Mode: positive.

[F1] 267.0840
57.0702(12%) C4H9+
67.0543(6%) C5H7+
69.0699(8%) C5H9+
71.0856(9%) C5H11+
73.0284(8%) C3H5O2+
81.0699(11%) C6H9+
85.0284(7%) C4H5O2+
89.0596(9%) C4H9O2+
95.0855(17%) C7H11+
97.1012(6%) C7H13+
109.1012(8%) C8H13+
113.9635(14%)
131.9743(8%)
136.0618(30%)
144.9975(8%)
147.0443(6%) C9H7O2+
153.0544(6%) C8H9O3+
177.0545(30%) C10H9O3+ (loss of CH7NaO3)
181.9899(6%)
197.0286(24%)
205.0483(6%)
207.0648(10%) C11H11O4+ (loss of H5NaO2)
216.8909(10%)
225.0233(6%)
234.9014(8%)
244.8858(27%)
249.1845(6%)
267.0837(100%) C11H16NaO6+ (precursor)
Assignment: Best ion formula, uncertain: C11H16NaO6+. This ion alone may not settle the call. Eluted at 28 s.

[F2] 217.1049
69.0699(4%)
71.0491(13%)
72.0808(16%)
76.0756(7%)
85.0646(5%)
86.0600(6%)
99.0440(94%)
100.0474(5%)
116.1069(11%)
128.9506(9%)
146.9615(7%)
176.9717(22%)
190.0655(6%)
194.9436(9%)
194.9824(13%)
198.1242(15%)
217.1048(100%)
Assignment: Best ion formula, uncertain: C9H14N4NaO+. A better scan would help confirm this. Eluted at 28 s.

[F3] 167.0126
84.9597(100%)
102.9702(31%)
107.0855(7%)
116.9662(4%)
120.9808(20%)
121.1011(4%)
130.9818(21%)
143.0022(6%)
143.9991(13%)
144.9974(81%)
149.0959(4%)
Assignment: Reads as inorganic or metal-containing ion. Eluted at 28 s.

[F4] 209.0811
59.0494(6%) C3H7O+
69.0700(7%) C5H9+
81.0700(8%) C6H9+
84.9597(8%)
87.0441(7%) C4H7O2+
89.0596(7%) C4H9O2+
93.0699(10%) C7H9+
95.0855(10%) C7H11+
97.0647(7%) C6H9O+
103.0543(11%) C8H7+
107.0490(7%) C7H7O+
107.0855(7%) C8H11+
109.1015(7%) C8H13+ (loss of C3O4)
121.0647(17%) C8H9O+ (loss of C3H4O3)
121.1011(7%)
131.0491(20%) C9H7O+ (loss of C2H6O3)
144.9978(7%)
149.0597(29%) C9H9O2+ (loss of C2H4O2)
159.0439(15%) C10H7O2+ (loss of CH6O2)
167.9764(9%)
177.0545(100%) C10H9O3+ (loss of CH4O)
185.9874(12%)
186.9649(9%)
187.0076(13%)
191.0697(8%) C11H11O3+ (loss of H2O)
191.1062(6%)
192.0628(7%)
209.0803(42%) C11H13O4+ (precursor)
Assignment: Ion C11H13O4+, likely [M+H]+ of C11H12O4; structure open. Eluted at 28 s.
Ranked candidates: Genipin, COC(=O)C1=COC(O)C2C(CO)=CCC12 as [M+H-H2O]+, p=14%; 5,8-dihydroxy-4-methoxy-3,4-dihydro-2H-naphthalen-1-one, COC1CCC(=O)c2c(O)ccc(O)c21 as [M+H]+, p=5%; other, p=81%

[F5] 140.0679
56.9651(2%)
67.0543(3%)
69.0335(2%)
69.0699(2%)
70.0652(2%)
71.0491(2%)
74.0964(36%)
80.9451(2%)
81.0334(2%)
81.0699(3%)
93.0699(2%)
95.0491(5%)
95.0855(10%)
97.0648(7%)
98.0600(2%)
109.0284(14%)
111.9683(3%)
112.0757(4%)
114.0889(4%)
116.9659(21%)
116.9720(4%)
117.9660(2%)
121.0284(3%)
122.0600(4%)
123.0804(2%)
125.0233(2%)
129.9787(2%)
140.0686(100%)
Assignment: Best ion formula, uncertain: C5H11NNaO2+. This spectrum alone may not be enough to confirm it. Eluted at 29 s.

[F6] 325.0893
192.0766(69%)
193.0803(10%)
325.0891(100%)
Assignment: Ion formula C13H18NaO8+; adduct and structure open. This ion alone may not settle the call. Eluted at 29 s.

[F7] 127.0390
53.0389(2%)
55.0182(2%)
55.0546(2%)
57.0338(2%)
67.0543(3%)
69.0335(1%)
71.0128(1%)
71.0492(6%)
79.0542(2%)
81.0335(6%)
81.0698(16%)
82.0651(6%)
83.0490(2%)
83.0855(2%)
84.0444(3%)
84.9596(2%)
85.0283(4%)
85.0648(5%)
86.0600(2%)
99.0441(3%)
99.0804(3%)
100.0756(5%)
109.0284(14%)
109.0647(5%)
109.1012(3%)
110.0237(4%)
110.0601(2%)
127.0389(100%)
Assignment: Ion formula C6H7O3+; adduct and structure open. Eluted at 31 s.

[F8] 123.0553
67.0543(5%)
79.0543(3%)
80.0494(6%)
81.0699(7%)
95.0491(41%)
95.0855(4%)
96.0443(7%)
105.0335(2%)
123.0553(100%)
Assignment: Ion formula C6H7N2O+; adduct and structure open. Eluted at 31 s.

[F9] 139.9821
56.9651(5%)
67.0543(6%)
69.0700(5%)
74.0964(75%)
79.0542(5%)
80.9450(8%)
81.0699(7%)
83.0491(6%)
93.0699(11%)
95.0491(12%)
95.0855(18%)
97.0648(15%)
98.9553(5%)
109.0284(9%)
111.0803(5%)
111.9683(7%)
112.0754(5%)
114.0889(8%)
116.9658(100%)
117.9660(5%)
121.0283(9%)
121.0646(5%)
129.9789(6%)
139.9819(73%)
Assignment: Reads as inorganic or metal-containing ion. A better scan would help confirm this. Eluted at 31 s.

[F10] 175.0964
69.0336(5%) C4H5O+
69.0699(12%) C5H9+
83.0855(9%) C6H11+ (loss of C2H4O4)
84.9597(5%)
87.0440(24%) C4H7O2+ (loss of C4H8O2)
88.0215(6%)
93.0697(6%) C7H9+ (loss of CH6O4)
97.0076(13%)
97.0648(26%) C6H9O+ (loss of C2H6O3)
101.0597(9%) C5H9O2+ (loss of C3H6O2)
106.9919(24%)
111.0804(29%) C7H11O+ (loss of CH2O2 + H2O)
113.0596(10%) C6H9O2+ (loss of C2H6O2)
113.9637(6%)
115.0753(41%) C6H11O2+ (loss of C2H4O2)
125.0025(100%)
127.0752(7%) C7H11O2+ (loss of CH4O2)
128.1069(6%)
129.0546(17%) C6H9O3+ (loss of C2H6O)
129.0910(11%) C7H13O2+ (loss of CH2O2)
133.9267(5%)
139.0753(51%) C8H11O2+ (loss of 2 H2O)
144.9662(5%)
148.0185(11%)
151.9375(25%)
157.0859(32%) C8H13O3+ (loss of H2O)
158.0027(28%)
166.0289(16%)
Assignment: Ion C8H15O4+, likely [M+H]+ of C8H14O4; structure open. Eluted at 32 s.

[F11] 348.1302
57.0701(3%) C4H9+
74.0961(3%) C4H12N+
86.0962(4%) C5H12N+
95.0854(3%) C7H11+
113.0598(21%) C6H9O2+
140.0691(3%)
168.0650(9%) C8H10NO3+
173.1284(3%)
176.0821(7%) C9H10N3O+
188.0818(3%) C10H10N3O+
201.1230(7%)
203.0922(8%)
214.0608(8%) C11H8N3O2+
216.0880(58%) C10H10N5O+
231.0887(3%)
259.0818(8%) C12H11N4O3+ (loss of C3H7NO2)
296.8562(8%)
303.1093(40%) C14H15N4O4+ (loss of CH3NO)
304.1114(3%)
348.1297(100%) C15H18N5O5+ (precursor)
Assignment: Ion C15H18N5O5+, likely [M+H]+ of C15H17N5O5; structure open. Eluted at 32 s.
Ranked candidates for C15H17N5O5 [M+H]+: Kinetin Riboside, OCC1OC(n2cnc3c(NCc4ccco4)ncnc32)C(O)C1O, p=20%; other, p=80%

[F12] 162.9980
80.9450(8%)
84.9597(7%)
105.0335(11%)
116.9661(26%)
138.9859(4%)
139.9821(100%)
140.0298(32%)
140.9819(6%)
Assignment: Reads as inorganic or metal-containing ion. A better scan would help confirm this. Eluted at 33 s.

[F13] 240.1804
57.0701(15%) C4H9+
67.0544(6%) C5H7+
69.0698(8%) C5H9+
71.0492(4%) C4H7O+
71.0855(8%) C5H11+
73.0284(5%) C3H5O2+
81.0699(12%) C6H9+
83.0855(7%) C6H11+
85.0649(4%) C5H9O+
89.0596(56%) C4H9O2+
93.0697(4%) C7H9+
95.0854(15%) C7H11+
107.0702(6%) C4H11O3+
107.0855(4%) C8H11+
109.1011(7%) C8H13+
121.1012(4%)
133.0858(28%)
137.0233(8%)
151.0966(4%) C6H15O4+ (loss of C4H11NO)
163.0748(4%)
171.0103(6%)
177.1121(5%) C8H17O4+ (loss of C2H9NO)
195.1227(100%) C8H19O5+ (loss of C2H7N)
196.0309(8%)
196.1314(5%)
217.0160(19%)
222.1126(5%)
223.0948(4%)
Assignment: Likely 3,6,9,12-Tetraoxatetradecan-1-ol, CCOCCOCCOCCOCCO (C10H22O5, [M+NH4]+). Likely class: Organooxygen compounds. A better scan would help confirm this. Eluted at 33 s.
Ranked candidates for C10H22O5 [M+NH4]+: 3,6,9,12-Tetraoxatetradecan-1-ol, CCOCCOCCOCCOCCO, p=72%; other, p=28%

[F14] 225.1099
57.0702(10%) C4H9+
67.0544(8%) C5H7+
69.0699(11%) C5H9+
71.0491(9%) C4H7O+
81.0699(17%) C6H9+
83.0855(8%) C6H11+
93.0699(6%) C7H9+
95.0855(20%) C7H11+
97.1013(6%) C7H13+
105.0697(6%) C8H9+
107.0854(7%) C8H11+
109.0649(7%) C7H9O+
109.1012(15%) C8H13+
113.9636(8%)
119.0853(6%) C9H11+
123.1168(7%) C9H15+
155.9740(6%)
156.9744(6%)
161.9700(6%)
165.0545(7%)
178.0859(15%)
184.9692(24%)
184.9915(6%)
193.0495(6%)
201.9732(11%)
207.0983(6%) C10H16NaO3+ (loss of H2O)
207.1378(9%)
225.1097(100%) C10H18NaO4+ (precursor)
Assignment: Ion C10H18NaO4+, likely [M+Na]+ of C10H18O4; structure open. A better scan would help confirm this. Eluted at 33 s.

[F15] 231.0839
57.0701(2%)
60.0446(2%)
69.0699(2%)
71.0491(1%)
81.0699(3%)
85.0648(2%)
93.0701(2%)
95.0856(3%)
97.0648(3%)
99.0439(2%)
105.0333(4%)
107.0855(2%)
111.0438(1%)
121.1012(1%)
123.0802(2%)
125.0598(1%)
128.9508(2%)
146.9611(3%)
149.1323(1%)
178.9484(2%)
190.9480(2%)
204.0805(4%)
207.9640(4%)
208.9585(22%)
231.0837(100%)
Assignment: Best ion formula, uncertain: C8H16NaO6+. This ion alone may not settle the call. Eluted at 34 s.

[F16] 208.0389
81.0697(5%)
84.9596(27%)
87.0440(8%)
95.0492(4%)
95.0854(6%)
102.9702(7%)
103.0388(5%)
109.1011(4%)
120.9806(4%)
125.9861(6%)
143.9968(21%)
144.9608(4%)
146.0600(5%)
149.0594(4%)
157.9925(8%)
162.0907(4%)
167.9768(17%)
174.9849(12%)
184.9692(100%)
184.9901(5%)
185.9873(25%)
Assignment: Probably not a sample metabolite as such: calcium adduct ion, CaC7H10N3O2+. Eluted at 34 s.

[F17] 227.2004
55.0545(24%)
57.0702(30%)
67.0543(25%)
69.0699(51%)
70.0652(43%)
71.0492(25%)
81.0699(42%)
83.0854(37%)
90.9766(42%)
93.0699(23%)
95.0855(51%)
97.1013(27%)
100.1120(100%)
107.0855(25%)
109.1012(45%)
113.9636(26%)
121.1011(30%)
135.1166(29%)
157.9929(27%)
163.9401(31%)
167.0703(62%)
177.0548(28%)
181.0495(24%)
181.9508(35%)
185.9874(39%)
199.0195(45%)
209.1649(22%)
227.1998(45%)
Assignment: Small ions: 109.1012 C8H13+, 97.1013 C7H13+, 95.0855 C7H11+, 83.0854 C6H11+, 81.0699 C6H9+, 71.0492 C4H7O+, 69.0699 C5H9+, 67.0543 C5H7+, 57.0702 C4H9+, 55.0545 C4H7+. Eluted at 34 s.

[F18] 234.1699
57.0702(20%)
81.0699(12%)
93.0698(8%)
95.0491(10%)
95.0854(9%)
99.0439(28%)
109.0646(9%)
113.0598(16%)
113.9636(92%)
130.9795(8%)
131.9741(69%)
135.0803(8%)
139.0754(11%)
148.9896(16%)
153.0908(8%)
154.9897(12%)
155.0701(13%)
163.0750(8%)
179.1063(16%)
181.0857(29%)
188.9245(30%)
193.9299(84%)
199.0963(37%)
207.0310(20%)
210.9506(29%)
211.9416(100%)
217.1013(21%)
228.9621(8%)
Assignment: Best ion formula, uncertain: C11H24NO4+. Some main peaks are unassigned, so the spectrum may be mixed. Eluted at 34 s.

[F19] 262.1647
57.0702(100%) C4H9+
69.0698(12%) C5H9+
71.0854(12%) C5H11+
74.0963(51%) C4H12N+
81.0697(41%) C6H9+
84.9598(24%)
87.0439(23%) C4H7O2+
93.0697(20%) C7H9+
95.0492(14%) C6H7O+
95.0853(25%) C7H11+
99.0439(23%) C5H7O2+
109.1011(12%) C8H13+
113.0594(25%) C6H9O2+
119.0851(14%) C9H11+
121.1012(11%)
149.0237(25%)
181.0857(12%) C10H13O3+ (loss of C2H11NO2)
189.0201(49%)
190.1339(13%)
199.0962(14%) C10H15O4+ (loss of C2H9NO)
200.1180(29%)
205.1215(38%)
216.1226(13%) C10H18NO4+ (loss of C2H6O)
238.9281(89%)
239.0020(12%)
239.0392(31%)
244.0910(25%)
256.9394(67%)
Assignment: Best ion formula, uncertain: C12H24NO5+. Eluted at 35 s.

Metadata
Mass spectrometer: Q Exactive
Method: C18 positive ESI Q Exactive Plus
Run type: blank
Dataset: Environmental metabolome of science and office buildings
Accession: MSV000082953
